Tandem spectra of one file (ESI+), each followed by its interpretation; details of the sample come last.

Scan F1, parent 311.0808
- 156.077;100 (C6H10N3O2+ (*Nc1cc(OC)nc(OC)n1))
- 156.011;41 (C6H6NO2S+ (*S(=O)(=O)c1ccc(N)cc1))
- 108.044;32 (C6H6NO+)
- 311.081;23 (C12H15N4O4S+ (precursor))
- 92.049;17 (C6H6N+ (*c1ccc(N)cc1))
- 245.103;13 (C12H13N4O2+ (loss of H2O2S))
- 154.061;9 (C6H8N3O2+ (*Nc1cc(OC)nc(OC)n1))
- 218.023;8 (C6H8N3O4S+ (*S(=O)(=O)Nc1cc(OC)nc(OC)n1))
- 173.058;7
- 155.068;6
- 157.079;5
- 230.080;5
- 141.054;4
- 127.050;3
- 157.015;3
- 110.060;2
- 236.034;2
- 126.066;2
Interpretation: Likely Sulfadimethoxine, COc1cc(NS(=O)(=O)c2ccc(N)cc2)nc(OC)n1 (C12H14N4O4S, [M+H]+). Class: Benzene and substituted derivatives. Estimated probability 0.79. It comes off at 262 s.
Ranked candidates for C12H14N4O4S [M+H]+: Sulfadimethoxine, COc1cc(NS(=O)(=O)c2ccc(N)cc2)nc(OC)n1 0.79; sulphamoprine, COc1cc(OC)nc(NS(=O)(=O)c2ccc(N)cc2)n1 0.09; Sulfadoxine, COc1ncnc(NS(=O)(=O)c2ccc(N)cc2)c1OC 0.05; something else 0.07

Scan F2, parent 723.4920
- 597.487;100
- 549.488;80 (C35H65O4+)
- 598.489;46
- 148.998;36 (C2H7NaO4P+)
- 599.503;25 (C37H68NaO4+)
- 723.493;25 (C39H73NaO8P+ (precursor))
- 550.490;24
- 183.042;14
- 551.500;14 (C33H68NaO4+)
- 261.218;12 (C16H30NaO+)
- 600.503;12
- 335.258;12 (C21H35O3+)
- 135.117;11 (C10H15+)
- 263.235;11 (C16H32NaO+)
- 95.086;11 (C7H11+)
- 239.241;10
- 337.278;9
- 109.097;9
Interpretation: Ion formula probably C39H73NaO8P+. Estimated probability 0.68. It comes off at 443 s.
Ranked candidates for C39H73O8P [M+Na]+: 1-palmitoyl-2-linoleoyl-glycero-3-phosphoethanol, CCCCCC=CCC=CCCCCCCCC(=O)OC(COC(=O)CCCCCCCCCCCCCCC)COP(=O)(O)OCC 0.29; CCCCCC=CCC=CCCCCCCCC(=O)OCC(COP(=O)(O)OCC)OC(=O)CCCCCCCCCCCCCCC 0.10; CCCCCC=CCC=CCCCCCCCC(=O)OC(COC(=O)C(C)CCCCCCCCCCCCC)COP(=O)(O)OCC 0.08; something else 0.53

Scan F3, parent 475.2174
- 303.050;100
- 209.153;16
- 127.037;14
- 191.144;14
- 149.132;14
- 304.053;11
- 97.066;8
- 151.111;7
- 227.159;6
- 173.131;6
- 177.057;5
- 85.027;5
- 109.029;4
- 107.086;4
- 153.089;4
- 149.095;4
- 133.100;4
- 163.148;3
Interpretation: Ion formula probably C22H35O11+. A better scan would help confirm this. Much of the strong signal is not assigned to this ion. It comes off at 233 s.

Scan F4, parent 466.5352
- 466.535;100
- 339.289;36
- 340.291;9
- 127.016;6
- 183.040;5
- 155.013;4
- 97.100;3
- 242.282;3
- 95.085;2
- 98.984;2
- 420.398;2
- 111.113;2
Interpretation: Ion formula probably C32H68N+. A better scan would help confirm this. It comes off at 478 s.

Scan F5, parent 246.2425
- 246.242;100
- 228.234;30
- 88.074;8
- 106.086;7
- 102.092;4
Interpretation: The ion is C14H32NO2+. A better scan would help confirm this. It comes off at 303 s.

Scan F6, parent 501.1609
- 195.065;100 (C10H11O4+)
- 127.038;32 (C6H7O3+)
- 177.056;21
- 145.050;12 (C6H9O4+)
- 196.067;12
- 103.039;10 (C4H7O3+)
- 137.060;8 (C8H9O2+)
- 99.042;7
- 109.027;6
- 97.030;6
- 149.058;5
- 167.071;4
- 175.073;4
- 187.059;4
- 271.092;4
- 499.212;4
- 311.123;3
- 121.097;3
Interpretation: Ion C22H29O13+, likely [M+H-H2O]+ of C22H30O14; structure open. Class: Cinnamic acids and derivatives. A better scan would help confirm this. Estimated probability 0.81. It comes off at 243 s.
Ranked candidates for C22H30O14 [M+H-H2O]+: Sibiricose A5, COc1cc(C=CC(=O)OC2C(O)C(CO)OC2(CO)OC2OC(CO)C(O)C(O)C2O)ccc1O 0.08; Arillatose B, COc1cc(C=CC(=O)OCC2OC(OC3(CO)OC(CO)C(O)C3O)C(O)C(O)C2O)ccc1O 0.05; something else 0.87

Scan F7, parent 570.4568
- 133.085;100
- 371.229;80 (C16H35O9+)
- 89.059;72 (C4H9O2+)
- 177.114;62 (C11H15NO+•)
- 372.230;23
- 81.070;20 (C6H9+)
- 327.198;15
- 134.086;14
Interpretation: The ion is C29H64NO9+. Class: Organooxygen compounds. Estimated probability 0.97. It comes off at 489 s.

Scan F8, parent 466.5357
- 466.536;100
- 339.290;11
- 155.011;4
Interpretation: Ion formula probably C32H68N+. A better scan would help confirm this. It comes off at 485 s.

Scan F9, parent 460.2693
- 119.085;100 (C9H11+)
- 135.081;68 (C9H11O+)
- 120.089;16
- 129.053;12
- 107.085;12 (C8H11+)
- 415.210;6 (C24H31O6+ (loss of C2H7N))
- 281.136;5
- 133.066;5 (C9H9O+)
- 416.216;5
- 111.044;4 (C6H7O2+)
- 147.064;4 (C6H11O4+)
- 136.084;4
- 105.071;4
- 91.055;3
Interpretation: Ion formula probably C26H38NO6+. A better scan would help confirm this. Estimated probability 0.70. It comes off at 380 s.

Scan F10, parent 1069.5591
- 423.362;100 (C30H47O+)
- 145.050;28 (C6H9O4+)
- 424.365;24
- 405.351;22 (C30H45+)
- 217.195;10 (C16H25+)
- 567.401;10
- 147.064;10 (C6H11O4+)
- 127.039;10 (C6H7O3+)
- 599.396;7 (C36H55O7+)
- 141.020;7
- 441.374;7 (C30H49O2+)
- 129.055;6 (C6H9O3+)
- 406.358;5
- 205.160;5
- 365.320;5 (C27H41+)
- 215.180;4 (C16H23+)
- 189.164;4 (C14H21+)
- 163.059;4
Interpretation: Likely Soyasaponin bg, CC1=C(O)C(=O)CC(OC2CC(C)(C)CC3C4=CCC5C6(C)CCC(OC7OC(C(=O)O)C(O)C(O)C7OC7OC(CO)C(O)C(O)C7OC7OC(C)C(O)C(O)C7O)C(C)(CO)C6CCC5(C)C4(C)CCC23C)O1 or a close isomer (C54H84O21, [M+H]+). Estimated probability 0.71. It comes off at 365 s.
Ranked candidates for C54H84O21 [M+H]+: Soyasaponin bg, CC1=C(O)C(=O)CC(OC2CC(C)(C)CC3C4=CCC5C6(C)CCC(OC7OC(C(=O)O)C(O)C(O)C7OC7OC(CO)C(O)C(O)C7OC7OC(C)C(O)C(O)C7O)C(C)(CO)C6CCC5(C)C4(C)CCC23C)O1 0.71; something else 0.29

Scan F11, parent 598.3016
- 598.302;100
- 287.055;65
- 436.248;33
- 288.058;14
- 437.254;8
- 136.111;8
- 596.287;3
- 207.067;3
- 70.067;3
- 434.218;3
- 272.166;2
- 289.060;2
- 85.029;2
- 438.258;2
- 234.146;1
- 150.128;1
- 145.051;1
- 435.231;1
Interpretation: Formula candidates: C28H49NNaO9S+ 0.14. Precursor loses C6H10O5 to 436.248. Low-mass fragments fit 136.111 C9H14N+. It comes off at 239 s.

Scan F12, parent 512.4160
- 133.085;100 (C6H13O3+)
- 327.202;80 (C14H31O8+)
- 89.060;65 (C4H9O2+)
- 177.110;42
- 509.588;27
Interpretation: Ion C26H58NO8+, likely [M+NH4]+ of C26H54O8; structure open. Class: Organooxygen compounds. A better scan would help confirm this. Estimated probability 0.89. It comes off at 467 s.
Ranked candidates for C26H54O8 [M+NH4]+: Dodecylheptaglycol, CCCCCCCCCCCCOCCOCCOCCOCCOCCOCCOCCO 0.29; CCCCCCCCCCC(C)OCCOCCOCCOCCOCCOCCOCCO (in silico) 0.05; something else 0.66

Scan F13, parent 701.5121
- 575.504;100 (C37H67O4+)
- 576.507;49
- 313.274;11 (C19H37O3+)
- 183.042;9 (C5H12O5P+)
- 577.513;9
- 239.236;9 (C16H31O+)
- 263.237;8 (C18H31O+)
- 109.101;6 (C8H13+)
- 337.273;6 (C21H37O3+)
- 81.071;4
- 95.084;4
- 600.504;4
- 123.116;3
- 245.228;3
- 151.148;2
- 240.241;2
- 573.488;2
- 137.132;2
Interpretation: [M+H]+ of C39H73O8P; a weak lead is 1-palmitoyl-2-linoleoyl-glycero-3-phosphoethanol, CCCCCC=CCC=CCCCCCCCC(=O)OC(COC(=O)CCCCCCCCCCCCCCC)COP(=O)(O)OCC or something close to it. Class: Glycerophospholipids. Estimated probability 0.56. It comes off at 503 s.
Ranked candidates for C39H73O8P [M+H]+: 1-palmitoyl-2-linoleoyl-glycero-3-phosphoethanol, CCCCCC=CCC=CCCCCCCCC(=O)OC(COC(=O)CCCCCCCCCCCCCCC)COP(=O)(O)OCC 0.56; CCCCCC=CCC=CCCCCCCCC(=O)OCC(COP(=O)(O)OCC)OC(=O)CCCCCCCCCCCCCCC 0.13; CCCCCC=CCC=CCCCCCCCC(=O)OC(COC(=O)C(C)CCCCCCCCCCCCC)COP(=O)(O)OCC 0.03; something else 0.28

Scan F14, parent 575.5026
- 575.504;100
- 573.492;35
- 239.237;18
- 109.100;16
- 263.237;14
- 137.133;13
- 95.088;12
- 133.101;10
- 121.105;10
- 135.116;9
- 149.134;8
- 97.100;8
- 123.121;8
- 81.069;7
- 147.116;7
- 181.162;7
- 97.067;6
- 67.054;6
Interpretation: Low-mass fragments fit 135.116 C10H15+, 133.101 C10H13+, 97.100 C7H13+, 81.069 C6H9+, 67.054 C5H7+. It comes off at 521 s.

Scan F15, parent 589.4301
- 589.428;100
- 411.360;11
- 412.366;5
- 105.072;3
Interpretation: [M+Na]+ of C30H62O9; a weak lead is CCCCCCCCCCCCCCOCCOCCOCCOCCOCCOCCOCCOCCO or something close to it. This ion alone may not settle the call. Estimated probability 0.52. It comes off at 512 s.

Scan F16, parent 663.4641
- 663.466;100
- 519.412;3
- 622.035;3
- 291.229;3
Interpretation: Ion formula probably C33H68NaO11+. This ion alone may not settle the call. It comes off at 487 s.

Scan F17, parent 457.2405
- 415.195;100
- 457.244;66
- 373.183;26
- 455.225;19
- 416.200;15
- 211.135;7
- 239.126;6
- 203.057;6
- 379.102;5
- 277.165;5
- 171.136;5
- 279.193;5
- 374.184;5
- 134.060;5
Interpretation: Unknown. It comes off at 222 s.

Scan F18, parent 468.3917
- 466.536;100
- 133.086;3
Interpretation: Ion formula probably C24H54NO7+. Much of the strong signal is not assigned to this ion. It comes off at 469 s.

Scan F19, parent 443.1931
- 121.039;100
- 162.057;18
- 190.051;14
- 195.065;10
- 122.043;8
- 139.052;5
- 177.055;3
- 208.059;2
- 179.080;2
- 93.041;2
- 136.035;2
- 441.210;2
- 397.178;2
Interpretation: Not annotated. It comes off at 238 s.

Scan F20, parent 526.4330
- 133.084;100
- 327.200;82 (C14H31O8+)
- 177.112;47
- 89.060;45
- 523.599;34
- 239.145;18
- 328.198;12 (C13H30NO8+)
- 524.587;9
Interpretation: Ion C27H60NO8+, likely [M+NH4]+ of C27H56O8; structure open. Class: Organooxygen compounds. Estimated probability 0.95. It comes off at 489 s.
Ranked candidates for C27H56O8 [M+NH4]+: CCCCCCCCCCCCCOCCOCCOCCOCCOCCOCCOCCO 0.19; CCCCCCCCCCCC(C)OCCOCCOCCOCCOCCOCCOCCO (in silico) 0.10; something else 0.71

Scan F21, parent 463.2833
- 337.275;100 (C21H37O3+)
- 338.277;25
- 98.984;8 (H4O4P+)
- 127.015;8 (C2H8O4P+)
- 183.042;8 (C5H12O5P+)
- 155.012;8
- 109.099;7
- 137.133;5 (C10H17+)
- 263.238;5 (C18H31O+)
- 339.276;4
- 147.117;4
- 123.116;4
- 133.104;4
- 95.084;4
- 81.073;3
- 201.057;3
- 161.133;3
- 245.225;3
Interpretation: [M+H]+ of C23H43O7P; a weak lead is CCCCCC=CCC=CCCCCCCCC(=O)OCC(O)COP(=O)(O)OCC or something close to it. Class: Glycerophospholipids. Estimated probability 0.53. It comes off at 446 s.
Ranked candidates for C23H43O7P [M+H]+: CCCCCC=CCC=CCCCCCCCC(=O)OCC(O)COP(=O)(O)OCC 0.41; CCCCCC=CCC=CCCCCCCCC(=O)OC(CO)COP(=O)(O)OCC (in silico) 0.05; something else 0.54

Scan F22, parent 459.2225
- 193.159;100 (C13H21O+)
- 211.169;99 (C13H23O2+)
- 135.116;94 (C10H15+)
- 109.101;62 (C8H13+)
- 175.148;53 (C13H19+)
- 133.102;36 (C10H13+)
- 151.148;27 (C11H19+)
- 137.096;25 (C9H13O+)
- 191.143;21 (C13H19O+)
- 151.112;19 (C10H15O+)
- 194.163;16
- 212.173;16
- 127.038;15
- 119.087;13
- 109.065;12 (C7H9O+)
- 123.083;12
- 110.104;11
- 107.085;9 (C8H11+)
Interpretation: [M+H]+ of C22H34O10; a weak lead is CC1=CC(=O)CC(C)(C)C1CCC(C)OC1OC(COC(=O)CC(=O)O)C(O)C(O)C1O or something close to it. Class: Fatty Acyls. Estimated probability 0.68. It comes off at 263 s.
Ranked candidates for C22H34O10 [M+H]+: CC1=CC(=O)CC(C)(C)C1CCC(C)OC1OC(COC(=O)CC(=O)O)C(O)C(O)C1O 0.68; something else 0.32

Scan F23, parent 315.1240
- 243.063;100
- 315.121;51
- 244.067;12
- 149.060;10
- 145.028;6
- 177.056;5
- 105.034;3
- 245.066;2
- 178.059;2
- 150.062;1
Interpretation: Ion formula probably C18H19O5+. A better scan would help confirm this. Much of the strong signal is not assigned to this ion. It comes off at 276 s.

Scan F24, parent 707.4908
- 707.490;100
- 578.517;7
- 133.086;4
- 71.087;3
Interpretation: Ion formula probably C35H72NaO12+. This ion alone may not settle the call. It comes off at 485 s.

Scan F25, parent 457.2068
- 137.097;100 (C9H13O+)
- 133.101;97 (C10H13+)
- 191.144;44
- 149.133;20 (C11H17+)
- 135.082;19
- 192.147;16
- 121.101;16 (C9H13+)
- 107.086;15 (C8H11+)
- 134.104;14
- 293.171;13
- 173.132;12 (C13H17+)
- 138.098;11
- 455.215;10
- 109.102;9 (C8H13+)
- 135.115;9
- 209.157;8
- 127.038;6
- 89.060;6 (C4H9O2+)
Interpretation: Ion C22H33O10+, likely [M+H]+ of C22H32O10; structure open. A better scan would help confirm this. Estimated probability 0.85. It comes off at 260 s.
Ranked candidates for C22H32O10 [M+H]+: CC1=CC(=O)CC(C)(C)C1C=CC(C)OC1OC(COC(=O)CC(=O)O)C(O)C(O)C1O (in silico) 0.11; something else 0.89

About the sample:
Source given for the study: food metagenome
Instrument: maXis
Method: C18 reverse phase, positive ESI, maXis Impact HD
Material: food
Extract: ethanol-water
Data set: GFOP - Food - Plate1-26;28
Keywords: Food, Global FoodOmics, GFOP, Beverage
